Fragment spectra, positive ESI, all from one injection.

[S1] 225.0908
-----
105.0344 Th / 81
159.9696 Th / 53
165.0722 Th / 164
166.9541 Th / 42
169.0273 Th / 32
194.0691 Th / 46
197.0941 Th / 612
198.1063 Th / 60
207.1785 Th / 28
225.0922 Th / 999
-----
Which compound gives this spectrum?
The ion is C15H13O2+. This scan alone may not settle the call. Retention time: 5.2 min.

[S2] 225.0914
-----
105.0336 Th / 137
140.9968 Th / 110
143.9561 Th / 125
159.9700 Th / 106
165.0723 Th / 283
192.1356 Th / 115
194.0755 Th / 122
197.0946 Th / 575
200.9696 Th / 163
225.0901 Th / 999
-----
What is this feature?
Tentative composition C15H13O2+. Retention time: 5.2 min.

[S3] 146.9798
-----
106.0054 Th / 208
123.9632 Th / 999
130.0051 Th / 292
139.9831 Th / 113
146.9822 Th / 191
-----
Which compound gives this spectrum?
Likely inorganic or metal-containing ion. This scan alone may not settle the call. Retention time: 5.2 min.

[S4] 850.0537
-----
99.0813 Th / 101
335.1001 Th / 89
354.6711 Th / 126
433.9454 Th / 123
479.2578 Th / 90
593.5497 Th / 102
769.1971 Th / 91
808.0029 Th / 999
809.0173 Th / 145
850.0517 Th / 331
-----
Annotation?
Neutral losses: C3H6 to 808.0029. Low-mass fragments fit 99.0813 C6H11O+. No confident formula. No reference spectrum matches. Retention time: 5.3 min.

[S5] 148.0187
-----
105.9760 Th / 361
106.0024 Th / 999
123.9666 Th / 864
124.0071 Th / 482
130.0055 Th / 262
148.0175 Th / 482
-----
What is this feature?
Likely inorganic or metal-containing ion. This scan alone may not settle the call. Retention time: 5.4 min.

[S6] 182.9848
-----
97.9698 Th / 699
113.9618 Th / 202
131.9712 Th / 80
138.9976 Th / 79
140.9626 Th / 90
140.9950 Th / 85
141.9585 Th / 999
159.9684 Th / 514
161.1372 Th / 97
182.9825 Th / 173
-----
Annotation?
Likely inorganic or metal-containing ion. Retention time: 5.4 min.

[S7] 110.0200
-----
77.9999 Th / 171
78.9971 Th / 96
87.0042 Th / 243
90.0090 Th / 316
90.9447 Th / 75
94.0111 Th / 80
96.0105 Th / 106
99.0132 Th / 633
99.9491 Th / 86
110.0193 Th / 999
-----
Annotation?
Likely magnesium adduct ion: MgC2H7O2Na+. This scan alone may not settle the call. Retention time: 5.5 min.

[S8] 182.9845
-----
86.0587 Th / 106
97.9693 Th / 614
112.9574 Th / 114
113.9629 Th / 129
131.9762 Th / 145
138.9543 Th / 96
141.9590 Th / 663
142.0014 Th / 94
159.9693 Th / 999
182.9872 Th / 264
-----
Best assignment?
Likely iron adduct ion: FeC5H7N2O2+. Retention time: 5.5 min.

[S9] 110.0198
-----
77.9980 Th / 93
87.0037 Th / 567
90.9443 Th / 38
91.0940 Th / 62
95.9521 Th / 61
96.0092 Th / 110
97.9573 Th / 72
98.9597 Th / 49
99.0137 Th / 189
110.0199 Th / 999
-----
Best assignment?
Likely magnesium adduct ion: MgC2H7O2Na+. This scan alone may not settle the call. Retention time: 5.5 min.

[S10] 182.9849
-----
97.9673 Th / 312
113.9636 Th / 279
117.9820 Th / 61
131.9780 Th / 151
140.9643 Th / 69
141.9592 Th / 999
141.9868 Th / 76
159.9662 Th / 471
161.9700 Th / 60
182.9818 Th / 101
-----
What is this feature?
Likely inorganic or metal-containing ion. Retention time: 5.5 min.

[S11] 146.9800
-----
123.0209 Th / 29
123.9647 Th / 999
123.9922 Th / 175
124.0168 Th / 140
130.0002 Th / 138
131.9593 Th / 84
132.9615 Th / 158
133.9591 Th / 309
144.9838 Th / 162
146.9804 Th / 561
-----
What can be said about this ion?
Likely inorganic or metal-containing ion. This scan alone may not settle the call. Retention time: 5.5 min.

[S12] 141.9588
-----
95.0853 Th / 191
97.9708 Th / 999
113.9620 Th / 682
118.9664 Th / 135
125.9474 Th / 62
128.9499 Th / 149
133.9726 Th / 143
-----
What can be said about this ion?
Likely inorganic or metal-containing ion. Retention time: 5.6 min.

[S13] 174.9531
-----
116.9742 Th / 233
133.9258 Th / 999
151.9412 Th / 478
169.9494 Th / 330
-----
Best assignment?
Likely inorganic or metal-containing ion. Retention time: 5.6 min.

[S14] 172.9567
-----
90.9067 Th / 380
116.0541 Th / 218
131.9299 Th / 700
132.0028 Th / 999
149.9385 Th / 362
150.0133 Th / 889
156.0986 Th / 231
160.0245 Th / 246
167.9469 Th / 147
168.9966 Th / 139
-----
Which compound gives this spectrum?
Likely inorganic or metal-containing ion. This scan alone may not settle the call. Retention time: 5.6 min.

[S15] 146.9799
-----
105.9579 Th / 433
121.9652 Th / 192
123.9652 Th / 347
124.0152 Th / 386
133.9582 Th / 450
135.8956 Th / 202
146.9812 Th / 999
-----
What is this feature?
Likely inorganic or metal-containing ion. Retention time: 5.7 min.

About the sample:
Sample origin: Homo sapiens
Mass spectrometer: maXis
Preparation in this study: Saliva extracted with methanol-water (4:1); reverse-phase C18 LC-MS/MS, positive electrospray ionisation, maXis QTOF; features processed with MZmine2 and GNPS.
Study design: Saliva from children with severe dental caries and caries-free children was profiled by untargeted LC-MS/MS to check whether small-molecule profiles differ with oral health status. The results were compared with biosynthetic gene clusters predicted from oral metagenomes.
Dentition stage: Mixed
Material: saliva
Clinical group: severe dental caries
Method: C18 reverse phase, ESI positive, maXis
Extract: methanol-water (4:1)
Project: Children Saliva
